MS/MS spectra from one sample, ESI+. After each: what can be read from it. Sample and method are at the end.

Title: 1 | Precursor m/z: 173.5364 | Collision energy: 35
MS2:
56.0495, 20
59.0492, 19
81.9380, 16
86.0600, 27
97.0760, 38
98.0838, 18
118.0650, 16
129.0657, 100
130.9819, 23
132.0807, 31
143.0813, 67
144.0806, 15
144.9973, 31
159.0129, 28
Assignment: No annotation. The spectrum may be mixed. RT 781 s.

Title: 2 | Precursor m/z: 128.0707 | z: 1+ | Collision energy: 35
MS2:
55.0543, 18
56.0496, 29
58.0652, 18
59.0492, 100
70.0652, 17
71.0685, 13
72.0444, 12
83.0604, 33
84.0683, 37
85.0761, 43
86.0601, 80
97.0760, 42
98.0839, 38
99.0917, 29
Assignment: C6H10NO2+; most likely C6H9NO2 as [M+H]+. No structure assigned. RT 793 s.
Assigned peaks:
m/z 55.0543 C4H7+
m/z 56.0496 C3H6N+
m/z 58.0652 C3H8N+
m/z 59.0492 C3H7O+
m/z 70.0652 C4H8N+
m/z 72.0444 C3H6NO+
m/z 86.0601 C4H8NO+

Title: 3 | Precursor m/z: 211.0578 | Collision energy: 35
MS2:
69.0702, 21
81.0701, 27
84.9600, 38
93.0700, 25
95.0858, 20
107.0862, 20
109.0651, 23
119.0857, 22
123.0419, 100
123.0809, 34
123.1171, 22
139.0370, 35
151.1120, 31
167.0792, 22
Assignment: Fragments with one fitting formula: 109.0651 C7H9O+, 81.0701 C6H9+, 69.0702 C5H9+. The spectrum may be mixed. RT 773 s.

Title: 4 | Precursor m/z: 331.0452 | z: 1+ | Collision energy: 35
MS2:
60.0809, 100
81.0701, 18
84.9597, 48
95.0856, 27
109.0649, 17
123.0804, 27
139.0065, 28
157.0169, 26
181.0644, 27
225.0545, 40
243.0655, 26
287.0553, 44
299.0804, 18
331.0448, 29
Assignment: Precursor loses CO2 to 287.0553. Fragments with one fitting formula: 123.0804 C8H11O+, 109.0649 C7H9O+, 95.0856 C7H11+, 81.0701 C6H9+, 60.0809 C3H10N+. RT 797 s.

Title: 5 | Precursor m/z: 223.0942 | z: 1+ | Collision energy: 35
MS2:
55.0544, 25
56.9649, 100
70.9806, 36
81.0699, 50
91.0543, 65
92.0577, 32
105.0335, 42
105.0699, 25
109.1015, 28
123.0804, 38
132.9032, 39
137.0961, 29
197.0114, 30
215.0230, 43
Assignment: Best ion formula, uncertain: C10H16NaO4+. This spectrum alone may not be enough to confirm it. RT 795 s.
Assigned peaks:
m/z 55.0544 C4H7+
m/z 81.0699 C6H9+
m/z 91.0543 C7H7+
m/z 105.0335 C7H5O+
m/z 105.0699 C8H9+
m/z 109.1015 C8H13+
m/z 123.0804 C8H11O+
m/z 137.0961 C9H13O+

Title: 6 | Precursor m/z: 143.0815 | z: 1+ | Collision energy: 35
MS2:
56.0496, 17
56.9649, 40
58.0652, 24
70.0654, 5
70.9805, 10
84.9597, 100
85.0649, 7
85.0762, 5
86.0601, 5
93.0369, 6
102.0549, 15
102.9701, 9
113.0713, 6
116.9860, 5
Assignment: The ion is C6H11N2O2+. Much of the strong signal is not assigned to this ion. RT 784 s.

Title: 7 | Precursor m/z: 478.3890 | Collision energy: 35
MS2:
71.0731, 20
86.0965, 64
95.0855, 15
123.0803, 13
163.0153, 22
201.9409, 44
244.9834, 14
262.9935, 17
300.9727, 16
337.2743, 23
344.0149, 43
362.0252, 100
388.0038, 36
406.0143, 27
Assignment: Fragments with one fitting formula: 123.0803 C8H11O+, 95.0855 C7H11+, 86.0965 C5H12N+. RT 786 s.

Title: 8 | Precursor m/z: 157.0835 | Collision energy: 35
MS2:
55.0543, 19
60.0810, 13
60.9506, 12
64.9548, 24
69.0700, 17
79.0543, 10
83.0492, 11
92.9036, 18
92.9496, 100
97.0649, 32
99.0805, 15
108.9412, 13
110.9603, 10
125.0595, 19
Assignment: Fragments with one fitting formula: 83.0492 C5H7O+. The spectrum may be mixed. RT 782 s.

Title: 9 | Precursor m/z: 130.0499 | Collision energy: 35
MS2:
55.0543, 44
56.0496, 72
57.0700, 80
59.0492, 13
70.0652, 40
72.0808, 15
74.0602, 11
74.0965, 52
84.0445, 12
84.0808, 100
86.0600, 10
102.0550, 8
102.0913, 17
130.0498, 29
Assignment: The ion is C5H8NO3+. The spectrum may be mixed. RT 783 s.

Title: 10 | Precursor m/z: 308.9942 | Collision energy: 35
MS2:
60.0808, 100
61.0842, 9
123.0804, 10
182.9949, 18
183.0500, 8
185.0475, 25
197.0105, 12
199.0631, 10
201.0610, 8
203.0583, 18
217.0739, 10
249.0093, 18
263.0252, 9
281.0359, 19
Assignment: Fragments with one fitting formula: 60.0808 C3H10N+. The spectrum may be mixed. RT 777 s.

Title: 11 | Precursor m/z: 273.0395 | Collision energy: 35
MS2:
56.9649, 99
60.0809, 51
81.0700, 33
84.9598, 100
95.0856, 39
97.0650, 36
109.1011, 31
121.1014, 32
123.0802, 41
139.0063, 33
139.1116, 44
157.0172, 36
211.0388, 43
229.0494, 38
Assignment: Precursor loses CO2 to 229.0494. Fragments with one fitting formula: 60.0809 C3H10N+. RT 800 s.

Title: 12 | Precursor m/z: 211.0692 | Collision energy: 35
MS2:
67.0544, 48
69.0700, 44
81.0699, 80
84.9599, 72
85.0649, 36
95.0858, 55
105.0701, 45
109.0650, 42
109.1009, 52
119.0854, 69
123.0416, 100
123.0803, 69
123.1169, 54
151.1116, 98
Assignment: Best ion formula, uncertain: C7H12N2NaO4+. Another ion of the same compound would help confirm this. Much of the strong signal is not assigned to this ion. The spectrum may be mixed. RT 787 s.

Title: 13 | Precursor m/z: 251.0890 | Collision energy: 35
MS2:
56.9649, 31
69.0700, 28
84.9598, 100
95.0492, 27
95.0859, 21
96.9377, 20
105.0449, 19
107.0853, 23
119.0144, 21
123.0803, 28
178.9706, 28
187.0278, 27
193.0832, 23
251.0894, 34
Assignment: Fragments with one fitting formula: 123.0803 C8H11O+, 107.0853 C8H11+, 105.0449 C6H5N2+, 95.0859 C7H11+, 95.0492 C6H7O+, 69.0700 C5H9+. The spectrum may be mixed. RT 777 s.

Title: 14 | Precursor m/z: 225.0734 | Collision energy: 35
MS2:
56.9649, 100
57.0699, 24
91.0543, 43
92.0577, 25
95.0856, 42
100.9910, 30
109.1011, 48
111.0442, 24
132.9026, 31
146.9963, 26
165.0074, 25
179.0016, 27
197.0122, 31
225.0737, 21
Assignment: Fragments with one fitting formula: 111.0442 C6H7O2+, 95.0856 C7H11+, 57.0699 C4H9+. The spectrum may be mixed. RT 788 s.

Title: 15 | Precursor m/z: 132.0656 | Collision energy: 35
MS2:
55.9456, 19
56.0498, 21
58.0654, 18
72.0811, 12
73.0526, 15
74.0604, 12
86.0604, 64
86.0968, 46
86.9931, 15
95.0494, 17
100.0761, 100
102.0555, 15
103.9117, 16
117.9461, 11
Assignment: C5H10NO3+; most likely C5H9NO3 as [M+H]+. No structure assigned. The spectrum may be mixed. RT 786 s.

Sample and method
Mass spectrometer: Thermo Orbitrap ID-X tribrid
Study design: Plasma metabolomics of adult COVID-19 patients to find metabolite changes linked to disease severity (non-severe outpatients versus severe hospitalized patients).
Run type: pooled QC
This injection: chromatography: Reversed phase; Thermo Accucore C18 (100 2.1mm, 2.6um); material: Blood (plasma)
Project: Metabolomics of COVID patients
